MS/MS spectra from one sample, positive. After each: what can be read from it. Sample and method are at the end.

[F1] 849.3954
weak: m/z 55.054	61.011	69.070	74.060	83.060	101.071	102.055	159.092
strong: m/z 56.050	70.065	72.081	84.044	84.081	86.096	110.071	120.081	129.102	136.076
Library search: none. No formula scored well. Small ions: 159.092 C10H11N2+, 110.071 C5H8N3+, 102.055 C4H8NO2+, 101.071 C4H9N2O+, 86.096 C5H12N+, 84.081 C5H10N+, 84.044 C4H6NO+, 83.060 C4H7N2+, 74.060 C3H8NO+, 72.081 C4H10N+, 70.065 C4H8N+, 56.050 C3H6N+, 55.054 C4H7+. Possible markers: 110.071 (histidine immonium), 86.096 (leucine or isoleucine immonium), 84.081 (lysine or pipecolate immonium). Eluted at 324 s.

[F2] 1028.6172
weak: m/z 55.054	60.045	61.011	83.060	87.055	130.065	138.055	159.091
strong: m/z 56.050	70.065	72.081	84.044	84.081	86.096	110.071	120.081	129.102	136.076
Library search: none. No formula scored well. Small ions: 159.091 C10H11N2+, 138.055 C7H8NO2+, 130.065 C9H8N+, 110.071 C5H8N3+, 87.055 C3H7N2O+, 86.096 C5H12N+, 84.081 C5H10N+, 84.044 C4H6NO+, 83.060 C4H7N2+, 72.081 C4H10N+, 70.065 C4H8N+, 60.045 C2H6NO+, 56.050 C3H6N+, 55.054 C4H7+. Possible markers: 110.071 (histidine immonium), 86.096 (leucine or isoleucine immonium), 84.081 (lysine or pipecolate immonium). Eluted at 324 s.

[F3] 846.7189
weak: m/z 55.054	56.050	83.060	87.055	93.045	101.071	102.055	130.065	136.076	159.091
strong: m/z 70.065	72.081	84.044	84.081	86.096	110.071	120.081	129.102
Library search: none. No formula scored well. Small ions: 159.091 C10H11N2+, 130.065 C9H8N+, 110.071 C5H8N3+, 102.055 C4H8NO2+, 101.071 C4H9N2O+, 86.096 C5H12N+, 84.081 C5H10N+, 84.044 C4H6NO+, 83.060 C4H7N2+, 72.081 C4H10N+, 70.065 C4H8N+, 56.050 C3H6N+, 55.054 C4H7+. Possible markers: 110.071 (histidine immonium), 86.096 (leucine or isoleucine immonium), 84.081 (lysine or pipecolate immonium). Eluted at 324 s.

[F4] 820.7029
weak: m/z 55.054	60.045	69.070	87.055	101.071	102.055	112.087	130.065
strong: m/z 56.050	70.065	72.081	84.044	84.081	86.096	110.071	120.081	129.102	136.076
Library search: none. No formula scored well. Small ions: 130.065 C9H8N+, 110.071 C5H8N3+, 102.055 C4H8NO2+, 101.071 C4H9N2O+, 87.055 C3H7N2O+, 86.096 C5H12N+, 84.081 C5H10N+, 84.044 C4H6NO+, 72.081 C4H10N+, 70.065 C4H8N+, 69.070 C5H9+, 60.045 C2H6NO+, 56.050 C3H6N+, 55.054 C4H7+. Possible markers: 110.071 (histidine immonium), 86.096 (leucine or isoleucine immonium), 84.081 (lysine or pipecolate immonium). Eluted at 324 s.

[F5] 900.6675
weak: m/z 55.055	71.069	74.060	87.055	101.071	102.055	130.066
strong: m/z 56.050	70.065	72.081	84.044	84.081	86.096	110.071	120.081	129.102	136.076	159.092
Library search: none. No formula scored well. Small ions: 159.092 C10H11N2+, 130.066 C9H8N+, 110.071 C5H8N3+, 102.055 C4H8NO2+, 101.071 C4H9N2O+, 87.055 C3H7N2O+, 86.096 C5H12N+, 84.081 C5H10N+, 84.044 C4H6NO+, 74.060 C3H8NO+, 72.081 C4H10N+, 70.065 C4H8N+, 56.050 C3H6N+, 55.055 C4H7+. Possible markers: 159.092 (tryptophan immonium), 110.071 (histidine immonium), 86.096 (leucine or isoleucine immonium). Eluted at 325 s.

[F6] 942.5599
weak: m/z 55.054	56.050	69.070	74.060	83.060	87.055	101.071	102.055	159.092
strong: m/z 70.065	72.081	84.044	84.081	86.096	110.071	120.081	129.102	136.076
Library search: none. No formula scored well. Small ions: 159.092 C10H11N2+, 110.071 C5H8N3+, 102.055 C4H8NO2+, 101.071 C4H9N2O+, 87.055 C3H7N2O+, 86.096 C5H12N+, 84.081 C5H10N+, 84.044 C4H6NO+, 83.060 C4H7N2+, 74.060 C3H8NO+, 72.081 C4H10N+, 70.065 C4H8N+, 56.050 C3H6N+, 55.054 C4H7+. Possible markers: 110.071 (histidine immonium), 86.096 (leucine or isoleucine immonium), 84.081 (lysine or pipecolate immonium). Eluted at 325 s.

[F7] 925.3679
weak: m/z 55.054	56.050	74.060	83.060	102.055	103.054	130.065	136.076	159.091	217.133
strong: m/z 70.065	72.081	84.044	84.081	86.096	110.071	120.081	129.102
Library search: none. No formula scored well. Small ions: 159.091 C10H11N2+, 130.065 C9H8N+, 110.071 C5H8N3+, 102.055 C4H8NO2+, 86.096 C5H12N+, 84.081 C5H10N+, 84.044 C4H6NO+, 83.060 C4H7N2+, 74.060 C3H8NO+, 72.081 C4H10N+, 70.065 C4H8N+, 56.050 C3H6N+, 55.054 C4H7+. Possible markers: 110.071 (histidine immonium), 86.096 (leucine or isoleucine immonium), 84.081 (lysine or pipecolate immonium). Eluted at 326 s.

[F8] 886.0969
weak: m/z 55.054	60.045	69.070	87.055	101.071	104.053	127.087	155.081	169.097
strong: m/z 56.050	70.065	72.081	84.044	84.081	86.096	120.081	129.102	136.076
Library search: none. No formula scored well. Small ions: 169.097 C8H13N2O2+, 155.081 C7H11N2O2+, 127.087 C6H11N2O+, 101.071 C4H9N2O+, 87.055 C3H7N2O+, 86.096 C5H12N+, 84.081 C5H10N+, 84.044 C4H6NO+, 72.081 C4H10N+, 70.065 C4H8N+, 69.070 C5H9+, 60.045 C2H6NO+, 56.050 C3H6N+, 55.054 C4H7+. Possible markers: 86.096 (leucine or isoleucine immonium), 84.081 (lysine or pipecolate immonium), 84.044 (glutamate or glutamine fragment). Eluted at 330 s.

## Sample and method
Organism or sample type: Mus musculus
Mass spectrometer: Q Exactive
Preparation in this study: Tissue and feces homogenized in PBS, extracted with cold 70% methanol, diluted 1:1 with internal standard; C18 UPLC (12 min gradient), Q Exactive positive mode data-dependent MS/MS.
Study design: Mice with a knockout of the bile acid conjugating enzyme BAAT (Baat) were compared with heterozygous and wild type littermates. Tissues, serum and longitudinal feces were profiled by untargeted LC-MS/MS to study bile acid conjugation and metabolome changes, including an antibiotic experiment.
Extract: 70% methanol
Material: liver
Study: BAAT knockout mouse metabolome
Tags: Mouse, bile acid, BAAT
